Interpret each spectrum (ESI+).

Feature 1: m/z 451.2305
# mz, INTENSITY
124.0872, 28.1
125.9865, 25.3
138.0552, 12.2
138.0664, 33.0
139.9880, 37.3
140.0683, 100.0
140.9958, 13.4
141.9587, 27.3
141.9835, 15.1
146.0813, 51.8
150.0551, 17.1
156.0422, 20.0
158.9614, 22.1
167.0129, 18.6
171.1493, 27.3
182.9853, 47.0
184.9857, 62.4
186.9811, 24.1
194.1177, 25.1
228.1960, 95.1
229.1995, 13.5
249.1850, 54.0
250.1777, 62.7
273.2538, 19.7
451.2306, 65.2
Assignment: The ion is C22H36NaO8+. This scan alone may not settle the call. Some main peaks are unassigned, so the spectrum may be mixed.

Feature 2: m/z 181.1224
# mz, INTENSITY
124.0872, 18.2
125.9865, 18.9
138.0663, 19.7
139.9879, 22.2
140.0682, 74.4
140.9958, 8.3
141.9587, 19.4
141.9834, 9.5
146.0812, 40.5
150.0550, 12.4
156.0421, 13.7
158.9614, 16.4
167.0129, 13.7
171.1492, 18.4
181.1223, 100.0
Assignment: The ion is C11H17O2+. This scan alone may not settle the call. Some main peaks are unassigned, so the spectrum may be mixed.

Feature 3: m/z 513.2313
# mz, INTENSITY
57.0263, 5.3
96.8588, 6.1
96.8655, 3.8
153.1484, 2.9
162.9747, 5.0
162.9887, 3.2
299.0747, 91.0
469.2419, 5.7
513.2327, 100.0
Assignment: Ion formula probably C23H38NaO11+. This ion alone may not settle the call. Confidence 0.78.
Peak formulas, by exact mass: 299.0747: C11H16NaO8+; 469.2419: C22H38NaO9+ loss of CO2; 513.2327: precursor

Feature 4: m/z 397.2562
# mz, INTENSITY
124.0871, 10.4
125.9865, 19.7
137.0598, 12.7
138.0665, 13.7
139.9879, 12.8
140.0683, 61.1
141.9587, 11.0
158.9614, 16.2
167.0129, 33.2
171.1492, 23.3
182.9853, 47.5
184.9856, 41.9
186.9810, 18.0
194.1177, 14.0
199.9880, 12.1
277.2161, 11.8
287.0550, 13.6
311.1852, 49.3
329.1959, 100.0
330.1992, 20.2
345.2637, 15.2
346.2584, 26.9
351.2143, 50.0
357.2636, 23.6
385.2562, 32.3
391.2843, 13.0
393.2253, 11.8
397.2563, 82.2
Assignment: Neutral losses: C5H8 to 329.1959. Low-mass fragments fit 138.0665 C6H8N3O+, 124.0871 C6H10N3+. No confident formula. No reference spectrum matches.

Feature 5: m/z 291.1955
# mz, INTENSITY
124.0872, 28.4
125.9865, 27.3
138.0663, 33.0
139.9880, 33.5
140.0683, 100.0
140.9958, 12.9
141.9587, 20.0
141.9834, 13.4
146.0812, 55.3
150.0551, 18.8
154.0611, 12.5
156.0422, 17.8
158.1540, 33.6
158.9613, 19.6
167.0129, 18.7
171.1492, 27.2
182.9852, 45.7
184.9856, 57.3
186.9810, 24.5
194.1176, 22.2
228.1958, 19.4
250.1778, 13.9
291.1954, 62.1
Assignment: The ion is C18H27O3+. This scan alone may not settle the call. Some main peaks are unassigned, so the spectrum may be mixed.

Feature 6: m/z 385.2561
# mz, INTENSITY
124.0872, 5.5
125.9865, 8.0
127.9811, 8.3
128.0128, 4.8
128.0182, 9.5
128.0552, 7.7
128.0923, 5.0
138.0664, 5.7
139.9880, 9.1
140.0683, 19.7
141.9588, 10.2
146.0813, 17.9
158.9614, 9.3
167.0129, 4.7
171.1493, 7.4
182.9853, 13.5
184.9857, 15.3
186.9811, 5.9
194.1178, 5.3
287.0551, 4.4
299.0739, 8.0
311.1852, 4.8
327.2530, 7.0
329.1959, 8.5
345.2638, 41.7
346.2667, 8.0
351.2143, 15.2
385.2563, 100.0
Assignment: Neutral losses: C4H8 to 329.1959. Low-mass fragments fit 146.0813 C6H12NO3+, 138.0664 C6H8N3O+, 124.0872 C6H10N3+. No confident formula. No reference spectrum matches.

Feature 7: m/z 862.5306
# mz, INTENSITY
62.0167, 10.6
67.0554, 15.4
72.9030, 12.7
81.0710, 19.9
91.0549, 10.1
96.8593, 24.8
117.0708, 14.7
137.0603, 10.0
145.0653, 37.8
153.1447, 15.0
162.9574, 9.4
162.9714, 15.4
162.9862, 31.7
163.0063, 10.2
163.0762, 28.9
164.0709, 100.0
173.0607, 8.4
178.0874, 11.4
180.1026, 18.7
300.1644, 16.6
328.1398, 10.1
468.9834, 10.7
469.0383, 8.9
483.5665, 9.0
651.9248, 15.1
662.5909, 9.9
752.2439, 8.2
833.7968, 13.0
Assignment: Low-mass fragments fit 117.0708 C9H9+, 91.0549 C7H7+, 81.0710 C6H9+. No confident formula. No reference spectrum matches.

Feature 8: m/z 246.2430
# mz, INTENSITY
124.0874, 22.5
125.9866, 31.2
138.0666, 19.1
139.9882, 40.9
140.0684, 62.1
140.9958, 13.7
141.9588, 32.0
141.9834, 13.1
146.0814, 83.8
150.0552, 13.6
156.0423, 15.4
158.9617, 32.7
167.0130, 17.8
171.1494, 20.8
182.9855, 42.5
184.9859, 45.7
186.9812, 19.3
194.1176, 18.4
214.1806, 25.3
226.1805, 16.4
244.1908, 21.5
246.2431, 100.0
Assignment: Ion formula probably C14H32NO2+. Some main peaks are unassigned, so the spectrum may be mixed.

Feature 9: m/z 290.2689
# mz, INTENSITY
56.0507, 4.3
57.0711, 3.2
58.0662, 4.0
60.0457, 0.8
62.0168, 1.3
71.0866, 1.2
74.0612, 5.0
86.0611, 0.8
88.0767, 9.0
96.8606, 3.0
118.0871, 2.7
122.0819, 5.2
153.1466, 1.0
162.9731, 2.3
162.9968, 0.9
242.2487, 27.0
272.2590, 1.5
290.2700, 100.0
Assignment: C16H36NO3+; most likely C16H35NO3 as [M+H]+. No structure assigned. Likely class: Organonitrogen compounds. Confidence 0.88.
Structure candidates for C16H35NO3 [M+H]+, most likely first: N,N-bis(2-hydroxyethyl)dodecan-1-amine oxide, CCCCCCCCCCCC[N+]([O-])(CCO)CCO, p=0.49; something else, p=0.51
Peak formulas, by exact mass: 56.0507: C3H6N+; 57.0711: C4H9+; 58.0662: C3H8N+; 71.0866: C5H11+; 74.0612: C3H8NO+; 88.0767: C4H10NO+; 118.0871: C5H12NO2+; 122.0819: C4H12NO3+; 242.2487: C15H32NO+ loss of CH4O2; 272.2590: C16H34NO2+ loss of H2O; 290.2700: precursor

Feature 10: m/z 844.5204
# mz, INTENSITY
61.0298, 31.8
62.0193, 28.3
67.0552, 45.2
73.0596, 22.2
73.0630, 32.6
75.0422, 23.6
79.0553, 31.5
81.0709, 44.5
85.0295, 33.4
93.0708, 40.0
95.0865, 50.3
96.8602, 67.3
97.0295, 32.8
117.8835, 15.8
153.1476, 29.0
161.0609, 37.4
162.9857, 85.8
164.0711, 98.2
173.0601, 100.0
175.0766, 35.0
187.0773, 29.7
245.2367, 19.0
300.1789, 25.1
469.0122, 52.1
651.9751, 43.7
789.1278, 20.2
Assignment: Low-mass fragments fit 97.0295 C5H5O2+, 95.0865 C7H11+, 93.0708 C7H9+, 85.0295 C4H5O2+, 81.0709 C6H9+, 79.0553 C6H7+, 67.0552 C5H7+. No confident formula. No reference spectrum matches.

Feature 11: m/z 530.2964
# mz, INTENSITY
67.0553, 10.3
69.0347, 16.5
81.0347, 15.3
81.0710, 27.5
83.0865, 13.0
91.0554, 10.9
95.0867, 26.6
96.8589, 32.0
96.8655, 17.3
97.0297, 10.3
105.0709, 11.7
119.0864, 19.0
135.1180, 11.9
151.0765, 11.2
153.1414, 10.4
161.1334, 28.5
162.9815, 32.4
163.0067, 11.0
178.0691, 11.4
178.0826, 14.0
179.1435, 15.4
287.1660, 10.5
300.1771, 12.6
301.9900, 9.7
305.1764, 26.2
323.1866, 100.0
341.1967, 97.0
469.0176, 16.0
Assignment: Ion formula probably C26H44NO10+. Confidence 0.55.
Peak formulas, by exact mass: 67.0553: C5H7+; 69.0347: C4H5O+; 81.0347: C5H5O+; 81.0710: C6H9+; 83.0865: C6H11+; 91.0554: C7H7+; 95.0867: C7H11+; 97.0297: C5H5O2+; 105.0709: C8H9+; 119.0864: C9H11+; 135.1180: C10H15+; 151.0765: C9H11O2+; 161.1334: C12H17+; 179.1435: C12H19O+; 287.1660: C18H23O3+; 305.1764: C18H25O4+; 323.1866: C18H27O5+; 341.1967: C18H29O6+

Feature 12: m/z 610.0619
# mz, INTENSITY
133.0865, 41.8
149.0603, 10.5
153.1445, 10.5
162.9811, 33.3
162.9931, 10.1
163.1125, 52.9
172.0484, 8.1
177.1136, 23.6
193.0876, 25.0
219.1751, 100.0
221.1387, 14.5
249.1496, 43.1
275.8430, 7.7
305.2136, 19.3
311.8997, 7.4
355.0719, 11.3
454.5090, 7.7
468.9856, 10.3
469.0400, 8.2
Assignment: Low-mass fragments fit 163.1125 C11H15O+, 133.0865 C6H13O3+. No confident formula. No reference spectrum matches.

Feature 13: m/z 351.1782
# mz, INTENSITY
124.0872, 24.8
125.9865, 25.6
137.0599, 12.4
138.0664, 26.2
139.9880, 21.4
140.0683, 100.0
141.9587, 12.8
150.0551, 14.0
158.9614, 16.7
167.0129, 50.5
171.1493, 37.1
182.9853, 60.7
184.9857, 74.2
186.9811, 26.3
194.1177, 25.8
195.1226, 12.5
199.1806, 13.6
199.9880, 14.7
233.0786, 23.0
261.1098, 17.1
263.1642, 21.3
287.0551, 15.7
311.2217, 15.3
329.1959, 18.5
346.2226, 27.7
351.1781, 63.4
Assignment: Low-mass fragments fit 138.0664 C6H8N3O+, 124.0872 C6H10N3+. No confident formula. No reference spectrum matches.

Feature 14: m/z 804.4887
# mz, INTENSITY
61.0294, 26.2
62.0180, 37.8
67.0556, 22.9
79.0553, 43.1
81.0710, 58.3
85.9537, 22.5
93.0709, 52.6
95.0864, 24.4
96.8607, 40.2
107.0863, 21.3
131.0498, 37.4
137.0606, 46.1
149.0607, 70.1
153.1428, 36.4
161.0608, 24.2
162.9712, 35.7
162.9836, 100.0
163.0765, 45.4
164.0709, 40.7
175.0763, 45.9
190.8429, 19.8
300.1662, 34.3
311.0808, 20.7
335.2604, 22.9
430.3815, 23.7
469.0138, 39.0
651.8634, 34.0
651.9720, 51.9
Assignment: Ion formula probably C44H70NO12+. Confidence 0.53.
Peak formulas, by exact mass: 61.0294: C2H5O2+; 67.0556: C5H7+; 79.0553: C6H7+; 81.0710: C6H9+; 93.0709: C7H9+; 95.0864: C7H11+; 107.0863: C8H11+; 131.0498: C9H7O+; 137.0606: C8H9O2+; 149.0607: C9H9O2+; 161.0608: C10H9O2+; 163.0765: C10H11O2+; 164.0709: C9H10NO2+; 175.0763: C11H11O2+; 300.1662: C11H26NO8+; 311.0808: C17H13NO5+•; 335.2604: C21H35O3+; 430.3815: C29H50O2+•

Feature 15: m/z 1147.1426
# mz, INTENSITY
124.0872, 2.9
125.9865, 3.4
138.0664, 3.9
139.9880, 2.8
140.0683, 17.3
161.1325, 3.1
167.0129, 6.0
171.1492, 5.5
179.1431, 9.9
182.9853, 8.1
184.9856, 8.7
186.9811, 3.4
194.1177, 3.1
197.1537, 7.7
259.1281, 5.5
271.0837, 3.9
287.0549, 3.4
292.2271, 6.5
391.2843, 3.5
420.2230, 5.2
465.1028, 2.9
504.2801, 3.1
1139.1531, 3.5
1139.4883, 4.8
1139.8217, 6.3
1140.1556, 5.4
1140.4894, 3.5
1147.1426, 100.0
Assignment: Low-mass fragments fit 138.0664 C6H8N3O+, 124.0872 C6H10N3+. No confident formula. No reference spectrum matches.
